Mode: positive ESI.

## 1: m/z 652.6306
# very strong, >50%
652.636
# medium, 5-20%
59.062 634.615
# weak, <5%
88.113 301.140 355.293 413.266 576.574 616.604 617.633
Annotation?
Neutral losses: H2O to 634.615. Low-mass fragments fit 88.113 C5H14N+, 59.062 C2H7N2+. tR 485 s.

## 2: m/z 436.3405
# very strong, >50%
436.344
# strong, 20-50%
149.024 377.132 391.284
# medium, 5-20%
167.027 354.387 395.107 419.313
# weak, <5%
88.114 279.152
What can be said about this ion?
Likely formula C26H42O4 ([M+NH4]+, ion C26H46NO4+). This scan alone may not settle the call. (p = 0.86). tR 483 s.
Peaks: 149.024 C8H5O3+ | 391.284 C24H39O4+ | 419.313 C26H43O4+ | 436.344 precursor

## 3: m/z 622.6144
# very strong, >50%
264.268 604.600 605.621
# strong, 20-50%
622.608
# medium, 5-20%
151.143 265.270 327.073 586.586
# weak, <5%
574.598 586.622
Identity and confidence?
Tentatively the lipid Cer 40:1;O2 (C40H79NO3, [M+H]+). This scan alone may not settle the call. (p = 0.51). tR 480 s.
Peaks: 264.268 C18H34N+ | 604.600 C40H78NO2+ | 622.608 precursor

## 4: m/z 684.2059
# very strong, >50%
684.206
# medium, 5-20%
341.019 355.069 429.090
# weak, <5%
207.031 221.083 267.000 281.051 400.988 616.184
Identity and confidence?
Likely siloxane background ion. (p = 0.95). tR 489 s.

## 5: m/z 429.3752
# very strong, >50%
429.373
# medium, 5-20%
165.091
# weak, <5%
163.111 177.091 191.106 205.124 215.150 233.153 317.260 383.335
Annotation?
Composition C29H49O2+; not identified further. This scan alone may not settle the call. (p = 0.97). tR 479 s.
Peaks: 163.111 C11H15O+ | 165.091 C10H13O2+ | 177.091 C11H13O2+ | 191.106 C12H15O2+ | 233.153 C15H21O2+ | 429.373 precursor
Ranked candidates for C29H48O2 [M+H]+: Cc1c(C)c2c(c(C)c1O)C=CC(C)(CCCC(C)CCCC(C)CCCC(C)C)O2: 0.24 | C=C(C)C(CCC(C)CCCC(C)C)CCC1(C)CCc2c(C)c(O)c(C)c(C)c2O1: 0.04 | something else: 0.72

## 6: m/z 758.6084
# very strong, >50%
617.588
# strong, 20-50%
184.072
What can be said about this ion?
Best ion formula, uncertain: C43H85NO7P+. Class: Glycerophospholipids. (p = 0.83). tR 480 s.
Peaks: 184.072 C5H15NO4P+ | 617.588 C41H77O3+

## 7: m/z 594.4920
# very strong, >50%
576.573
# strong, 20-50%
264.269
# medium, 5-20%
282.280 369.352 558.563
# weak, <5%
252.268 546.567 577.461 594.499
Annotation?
Best ion formula, uncertain: C39H64NO3+. This ion alone may not settle the call. Much of the strong signal is not assigned to this ion. tR 482 s.

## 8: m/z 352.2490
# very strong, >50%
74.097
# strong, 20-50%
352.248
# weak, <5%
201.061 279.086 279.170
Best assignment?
Composition C20H34NO4+; not identified further. This scan alone may not settle the call. (p = 0.92). tR 481 s.
Peaks: 74.097 C4H12N+ | 352.248 precursor

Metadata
Sample origin: Mus musculus
Material: plasma
Time: 24 weeks of age
Treatment: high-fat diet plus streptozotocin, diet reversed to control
Strain: C57BL/6
Study: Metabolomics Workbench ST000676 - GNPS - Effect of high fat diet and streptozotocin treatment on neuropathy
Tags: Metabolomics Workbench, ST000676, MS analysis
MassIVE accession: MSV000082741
